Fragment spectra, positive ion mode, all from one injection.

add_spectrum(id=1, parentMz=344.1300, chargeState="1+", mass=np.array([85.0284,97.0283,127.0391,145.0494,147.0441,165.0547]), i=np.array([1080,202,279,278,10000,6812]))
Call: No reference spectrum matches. Ranked ion formulas (unconfirmed): C19H19FNO4+ 0.27. Low-mass fragments fit 85.0284 C4H5O2+. Eluted at 1.7 min.

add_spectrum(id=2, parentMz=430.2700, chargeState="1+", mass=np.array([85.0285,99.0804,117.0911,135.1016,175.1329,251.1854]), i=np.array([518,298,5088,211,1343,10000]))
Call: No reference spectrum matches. Ranked ion formulas (unconfirmed): C20H42NNaO5P+ 0.15. Low-mass fragments fit 117.0911 C6H13O2+, 85.0285 C4H5O2+. Eluted at 2.1 min.

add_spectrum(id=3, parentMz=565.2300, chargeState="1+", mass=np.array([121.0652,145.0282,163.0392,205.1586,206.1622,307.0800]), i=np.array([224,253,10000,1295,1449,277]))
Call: Tentative composition C28H37O12+. Eluted at 2.7 min.
Annotated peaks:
- 205.1586 C14H21O+
- 163.0392 C9H7O3+

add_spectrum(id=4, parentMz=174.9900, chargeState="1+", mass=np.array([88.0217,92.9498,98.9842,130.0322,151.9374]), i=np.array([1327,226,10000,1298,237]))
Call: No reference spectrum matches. Ranked ion formulas (unconfirmed): C5H4ClN2O3+ 0.09. Eluted at 4.6 min.

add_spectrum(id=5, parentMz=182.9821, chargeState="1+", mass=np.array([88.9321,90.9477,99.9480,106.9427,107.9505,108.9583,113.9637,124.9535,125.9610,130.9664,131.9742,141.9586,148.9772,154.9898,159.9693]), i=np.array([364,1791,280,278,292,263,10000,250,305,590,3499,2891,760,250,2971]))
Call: Reads as inorganic or metal-containing ion. Eluted at 4.8 min.

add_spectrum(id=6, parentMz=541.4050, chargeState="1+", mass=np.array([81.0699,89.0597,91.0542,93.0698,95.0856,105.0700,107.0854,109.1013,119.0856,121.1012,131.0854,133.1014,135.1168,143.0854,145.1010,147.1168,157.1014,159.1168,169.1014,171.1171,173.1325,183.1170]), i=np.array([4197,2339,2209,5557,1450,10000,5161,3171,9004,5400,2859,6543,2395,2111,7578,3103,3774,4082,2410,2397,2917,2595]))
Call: Tentative composition C38H53O2+. Eluted at 5.5 min.
Candidates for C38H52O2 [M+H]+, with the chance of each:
- CC(C=CC=C(C)C=CC1=C(C)CC(O)CC1(C)C)=CC=CC=C(C)C=CC=C(C)C=CC1CCC(O)C=C1C, p=0.24
- CC(C=CC=C(C)C=CC1=C(C)CC(O)CC1C)=CC=CC=C(C)C=CC=C(C)C=CC1=C(C)CC(O)CC1C, p=0.11
- CC(C=CC=C(C)C=CC1=CCC(O)CC1(C)C)=CC=CC=C(C)C=CC=C(C)C=CC1C=CC(O)CC1(C)C, p=0.05
- CC(C=CC=C(C)C=CC1=C(C)CC(O)C1(C)C)=CC=CC=C(C)C=CC=C(C)C=CC1=C(C)CC(O)C1(C)C, p=0.03
- something else, p=0.57
Annotated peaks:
- 183.1170 C14H15+
- 173.1325 C13H17+
- 171.1171 C13H15+
- 169.1014 C13H13+
- 159.1168 C12H15+
- 157.1014 C12H13+
- 147.1168 C11H15+
- 145.1010 C11H13+
- 143.0854 C11H11+
- 135.1168 C10H15+
- 133.1014 C10H13+
- 131.0854 C10H11+
- 121.1012 C9H13+
- 119.0856 C9H11+
- 109.1013 C8H13+
- 107.0854 C8H11+
- 105.0700 C8H9+
- 95.0856 C7H11+
- 93.0698 C7H9+
- 91.0542 C7H7+
- 81.0699 C6H9+

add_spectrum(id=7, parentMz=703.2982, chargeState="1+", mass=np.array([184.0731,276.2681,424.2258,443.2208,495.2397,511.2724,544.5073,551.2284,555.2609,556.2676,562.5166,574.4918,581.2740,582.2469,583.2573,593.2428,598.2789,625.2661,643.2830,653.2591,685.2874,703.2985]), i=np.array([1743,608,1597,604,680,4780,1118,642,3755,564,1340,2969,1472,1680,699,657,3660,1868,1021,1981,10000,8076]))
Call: C37H43N4O10+; most likely C37H42N4O10 as [M+H]+. No structure assigned. Eluted at 5.5 min.
Candidates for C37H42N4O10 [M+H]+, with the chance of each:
- CCC1c2cc3[nH]c(c(C(=O)C(=O)OC)c4nc(cc5[nH]c(cc(n2)C1C)c(C(C)=O)c5C)C(C)(O)C4(O)CCC(=O)OC)c(C(=O)OC)c3C, p=0.24
- CCC1(O)c2cc3[nH]c(c(C(=O)C(=O)OC)c4nc(cc5[nH]c(cc(n2)C1(C)O)c(C(C)=O)c5C)C(C)C4CCC(=O)OC)c(C(=O)OC)c3C, p=0.14
- something else, p=0.62
Annotated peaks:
- 703.2985 precursor
- 685.2874 C37H41N4O9+
- 653.2591 C36H37N4O8+
- 625.2661 C35H37N4O7+
- 583.2573 C33H35N4O6+
- 443.2208 C29H31O4+
- 276.2681 C19H34N+
- 184.0731 C9H12O4+•

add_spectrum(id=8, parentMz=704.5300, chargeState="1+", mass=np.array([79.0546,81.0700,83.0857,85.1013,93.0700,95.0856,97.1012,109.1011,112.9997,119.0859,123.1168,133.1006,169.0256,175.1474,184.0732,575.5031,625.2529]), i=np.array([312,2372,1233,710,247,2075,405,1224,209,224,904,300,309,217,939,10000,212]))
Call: Tentative composition C38H74NO10+. The call may need more than this one scan. Eluted at 5.7 min.
Annotated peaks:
- 575.5031 C37H67O4+
- 123.1168 C9H15+
- 109.1011 C8H13+
- 97.1012 C7H13+
- 95.0856 C7H11+
- 85.1013 C6H13+
- 83.0857 C6H11+
- 81.0700 C6H9+

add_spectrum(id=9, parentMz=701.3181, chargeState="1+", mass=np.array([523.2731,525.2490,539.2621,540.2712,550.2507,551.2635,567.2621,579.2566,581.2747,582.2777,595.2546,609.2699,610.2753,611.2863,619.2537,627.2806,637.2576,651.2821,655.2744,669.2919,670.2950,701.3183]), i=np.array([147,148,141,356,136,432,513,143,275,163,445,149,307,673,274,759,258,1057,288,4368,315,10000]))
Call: C38H45N4O9+; most likely C38H44N4O9 as [M+H]+. No structure assigned. Likely class: Tetrapyrroles and derivatives. Eluted at 5.7 min.
Candidates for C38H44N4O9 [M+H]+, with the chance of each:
- COC(=O)CCc1c(C)c2cc3nc(cc4nc(cc5[nH]c(cc1[nH]2)c(CCC(=O)OC)c5C)C(C)(CC(=O)OC)C4=O)C(C)(CC(=O)OC)C3, p=0.15
- COC(=O)CCC1=C(CC(=O)OC)c2cc3[nH]c(cc4nc(cc5[nH]c(cc1n2)c(CCC(=O)OC)c5CC(=O)OC)C(C)(C)C4O)c(C)c3C, p=0.09
- something else, p=0.76
Annotated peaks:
- 701.3183 precursor
- 669.2919 C37H41N4O8+
- 655.2744 C36H39N4O8+
- 651.2821 C37H39N4O7+
- 637.2576 C37H37N2O8+
- 627.2806 C35H39N4O7+
- 619.2537 C36H35N4O6+
- 611.2863 C35H39N4O6+
- 610.2753 C32H40N3O9+
- 595.2546 C34H35N4O6+
- 567.2621 C33H35N4O5+
- 540.2712 C29H38N3O7+

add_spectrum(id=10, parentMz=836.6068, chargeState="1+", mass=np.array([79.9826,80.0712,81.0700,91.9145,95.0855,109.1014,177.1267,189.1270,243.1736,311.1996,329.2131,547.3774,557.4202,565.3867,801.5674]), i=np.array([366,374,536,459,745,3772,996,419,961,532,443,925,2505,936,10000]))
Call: C51H82NO8+; most likely C51H78O8 as [M+NH4]+. No structure assigned. Eluted at 5.7 min.
Annotated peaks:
- 801.5674 C51H77O7+
- 565.3867 C36H53O5+
- 557.4202 C35H57O5+
- 547.3774 C36H51O4+
- 311.1996 C21H27O2+
- 243.1736 C17H23O+
- 189.1270 C13H17O+
- 177.1267 C12H17O+
- 109.1014 C8H13+
- 95.0855 C7H11+
- 81.0700 C6H9+

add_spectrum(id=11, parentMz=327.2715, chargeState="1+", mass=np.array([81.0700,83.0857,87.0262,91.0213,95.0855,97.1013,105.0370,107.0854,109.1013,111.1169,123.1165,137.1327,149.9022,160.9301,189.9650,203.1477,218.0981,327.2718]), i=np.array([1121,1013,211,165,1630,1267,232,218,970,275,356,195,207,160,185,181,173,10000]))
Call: Tentative composition C20H39OS+. Eluted at 5.8 min.
Annotated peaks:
- 327.2718 precursor
- 137.1327 C10H17+
- 123.1165 C9H15+
- 111.1169 C8H15+
- 109.1013 C8H13+
- 107.0854 C8H11+
- 105.0370 C4H9OS+
- 97.1013 C7H13+
- 95.0855 C7H11+
- 91.0213 C3H7OS+
- 87.0262 C4H7S+
- 83.0857 C6H11+
- 81.0700 C6H9+

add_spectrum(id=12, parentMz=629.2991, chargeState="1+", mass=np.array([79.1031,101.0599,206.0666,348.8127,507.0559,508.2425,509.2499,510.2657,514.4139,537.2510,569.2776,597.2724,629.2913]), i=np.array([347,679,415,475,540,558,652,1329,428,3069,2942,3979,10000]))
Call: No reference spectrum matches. No formula scored well. Neutral losses: CH4O to 597.2724, C2H4O2 to 569.2776. Low-mass fragments fit 101.0599 C5H9O2+. Eluted at 5.9 min.

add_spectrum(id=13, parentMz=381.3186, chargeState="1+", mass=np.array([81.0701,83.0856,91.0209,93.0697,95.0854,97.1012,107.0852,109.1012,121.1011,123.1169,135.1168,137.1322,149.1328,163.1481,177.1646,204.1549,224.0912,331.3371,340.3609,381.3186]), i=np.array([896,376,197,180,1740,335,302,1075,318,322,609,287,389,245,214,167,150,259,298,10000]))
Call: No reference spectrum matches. Ranked ion formulas (unconfirmed): C24H45OS+ 0.54. Assuming C24H45OS+: peaks explained: 331.3371 C24H43+, 177.1646 C13H21+, 163.1481 C12H19+, 149.1328 C11H17+, 137.1322 C10H17+, 135.1168 C10H15+, 123.1169 C9H15+, 121.1011 C9H13+, 109.1012 C8H13+, 107.0852 C8H11+, 97.1012 C7H13+, 95.0854 C7H11+, 93.0697 C7H9+, 91.0209 C3H7OS+, 83.0856 C6H11+, 81.0701 C6H9+. Eluted at 6.2 min.

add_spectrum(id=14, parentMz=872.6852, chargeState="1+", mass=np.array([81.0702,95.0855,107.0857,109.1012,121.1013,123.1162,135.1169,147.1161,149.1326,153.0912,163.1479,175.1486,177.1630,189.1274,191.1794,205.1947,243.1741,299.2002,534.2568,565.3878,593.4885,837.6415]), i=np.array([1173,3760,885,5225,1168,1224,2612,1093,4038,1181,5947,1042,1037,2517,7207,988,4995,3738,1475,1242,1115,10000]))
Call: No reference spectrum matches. No formula scored well. Low-mass fragments fit 163.1479 C12H19+, 149.1326 C11H17+, 147.1161 C11H15+, 135.1169 C10H15+, 123.1162 C9H15+, 121.1013 C9H13+, 109.1012 C8H13+, 107.0857 C8H11+, 95.0855 C7H11+, 81.0702 C6H9+. Eluted at 6.9 min.

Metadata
Species: Cucumis melo
Acquired on: Q Exactive
Sample metadata: material: leaf 2; treatment: Pseudomonas 3610
Project: bacterized plants
